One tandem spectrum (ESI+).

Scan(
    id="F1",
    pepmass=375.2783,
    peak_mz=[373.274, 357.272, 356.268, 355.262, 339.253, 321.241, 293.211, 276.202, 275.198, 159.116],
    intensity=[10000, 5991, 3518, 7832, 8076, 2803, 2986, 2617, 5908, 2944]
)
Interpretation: By mass alone: 159.116 C12H15+. tR 5.7 min.

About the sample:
Source: Mus musculus
Acquired on: maXis
Material: feces
Treatment: saline, Streptococcus
Project: CalTech murine model autism study 2nd set
MassIVE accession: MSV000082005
